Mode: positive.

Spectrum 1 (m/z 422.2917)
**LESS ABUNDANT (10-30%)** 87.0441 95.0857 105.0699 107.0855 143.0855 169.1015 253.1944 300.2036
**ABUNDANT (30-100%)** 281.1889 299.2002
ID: Fragments with one fitting formula: 169.1015 C13H13+, 143.0855 C11H11+, 107.0855 C8H11+, 105.0699 C8H9+, 95.0857 C7H11+, 87.0441 C4H7O2+. Elutes at 9.5 min.

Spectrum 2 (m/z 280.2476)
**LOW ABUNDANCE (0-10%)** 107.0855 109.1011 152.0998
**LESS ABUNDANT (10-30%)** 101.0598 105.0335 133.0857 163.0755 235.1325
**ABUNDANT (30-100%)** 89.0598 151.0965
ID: Unknown. Elutes at 9.5 min.

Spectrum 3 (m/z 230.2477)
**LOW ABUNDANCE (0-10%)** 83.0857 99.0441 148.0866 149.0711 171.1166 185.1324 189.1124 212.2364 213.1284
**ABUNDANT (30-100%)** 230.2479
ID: Unassigned. Elutes at 9.5 min.

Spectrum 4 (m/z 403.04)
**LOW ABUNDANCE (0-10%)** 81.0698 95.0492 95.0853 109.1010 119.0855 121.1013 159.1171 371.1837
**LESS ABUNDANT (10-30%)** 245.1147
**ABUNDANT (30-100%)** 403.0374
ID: Fragments with one fitting formula: 159.1171 C12H15+, 121.1013 C9H13+, 119.0855 C9H11+, 109.1010 C8H13+, 95.0853 C7H11+, 81.0698 C6H9+. Elutes at 9.5 min.

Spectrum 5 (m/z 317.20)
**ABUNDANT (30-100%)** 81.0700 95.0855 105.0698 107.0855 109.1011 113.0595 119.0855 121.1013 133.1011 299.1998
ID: Fragments with one fitting formula: 133.1011 C10H13+, 121.1013 C9H13+, 119.0855 C9H11+, 109.1011 C8H13+, 107.0855 C8H11+, 105.0698 C8H9+, 95.0855 C7H11+, 81.0700 C6H9+. Elutes at 9.5 min.

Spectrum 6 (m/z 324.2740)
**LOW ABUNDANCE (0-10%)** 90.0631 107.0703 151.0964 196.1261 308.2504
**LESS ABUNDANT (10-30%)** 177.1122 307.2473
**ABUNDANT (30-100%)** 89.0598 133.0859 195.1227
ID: Fragments with one fitting formula: 107.0703 C4H11O3+, 89.0598 C4H9O2+. Possible markers: 89.0598 (polyethylene glycol unit). Elutes at 9.5 min.

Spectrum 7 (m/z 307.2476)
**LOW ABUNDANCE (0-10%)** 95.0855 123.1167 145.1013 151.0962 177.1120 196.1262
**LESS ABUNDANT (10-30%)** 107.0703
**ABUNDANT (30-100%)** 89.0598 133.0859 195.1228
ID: Fragments with one fitting formula: 107.0703 C4H11O3+, 95.0855 C7H11+, 89.0598 C4H9O2+. Possible markers: 89.0598 (polyethylene glycol unit). Elutes at 9.5 min.

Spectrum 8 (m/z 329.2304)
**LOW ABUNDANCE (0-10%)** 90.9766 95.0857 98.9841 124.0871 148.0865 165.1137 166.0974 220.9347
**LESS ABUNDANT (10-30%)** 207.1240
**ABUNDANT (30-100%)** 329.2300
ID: Fragments with one fitting formula: 166.0974 C8H12N3O+, 148.0865 C8H10N3+, 95.0857 C7H11+. Elutes at 9.5 min.

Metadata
Source given for the study: environmental samples
Acquired on: Q Exactive
Preparation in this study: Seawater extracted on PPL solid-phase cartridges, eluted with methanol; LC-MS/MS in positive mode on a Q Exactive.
Method: positive mode
Material: seawater dissolved organic matter
Extract: PPL solid-phase extraction
Title: Marine DOM Hawaii K-Bay Survey
MassIVE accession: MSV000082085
